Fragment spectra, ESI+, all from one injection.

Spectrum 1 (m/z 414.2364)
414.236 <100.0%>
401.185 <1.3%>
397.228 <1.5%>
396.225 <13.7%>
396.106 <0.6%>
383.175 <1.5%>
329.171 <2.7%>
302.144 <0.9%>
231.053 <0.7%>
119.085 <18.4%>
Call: Mass differences fit H2O to 396.225. Candidate ion formulas, none certain: C24H30F2N3O+, score 0.89; C21H33N3NaO4+, score 0.08. The first would be C24H29F2N3O as [M+H]+. Under C24H30F2N3O+: fragment formulas: 396.225 C24H28F2N3+, 329.171 C21H23F2O+, 119.085 C9H11+. Retention 808 s.

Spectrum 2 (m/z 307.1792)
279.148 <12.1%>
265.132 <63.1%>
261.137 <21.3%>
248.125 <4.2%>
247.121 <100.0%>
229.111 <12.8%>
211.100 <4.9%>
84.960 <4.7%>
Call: Reads as metal adduct ion. Retention 808 s.

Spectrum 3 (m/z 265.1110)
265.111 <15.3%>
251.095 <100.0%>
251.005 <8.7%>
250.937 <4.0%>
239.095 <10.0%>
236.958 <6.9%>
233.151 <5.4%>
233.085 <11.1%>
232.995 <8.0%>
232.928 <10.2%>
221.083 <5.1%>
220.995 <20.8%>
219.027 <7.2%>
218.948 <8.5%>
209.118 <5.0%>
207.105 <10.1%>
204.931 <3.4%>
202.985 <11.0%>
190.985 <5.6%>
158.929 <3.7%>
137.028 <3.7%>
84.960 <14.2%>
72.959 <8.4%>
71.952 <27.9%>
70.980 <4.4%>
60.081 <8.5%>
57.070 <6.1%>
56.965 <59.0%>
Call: Mass differences fit CH4O to 233.085. Retention 808 s.

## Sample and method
Study organism: Mus musculus
MS platform: Q Exactive HF
Study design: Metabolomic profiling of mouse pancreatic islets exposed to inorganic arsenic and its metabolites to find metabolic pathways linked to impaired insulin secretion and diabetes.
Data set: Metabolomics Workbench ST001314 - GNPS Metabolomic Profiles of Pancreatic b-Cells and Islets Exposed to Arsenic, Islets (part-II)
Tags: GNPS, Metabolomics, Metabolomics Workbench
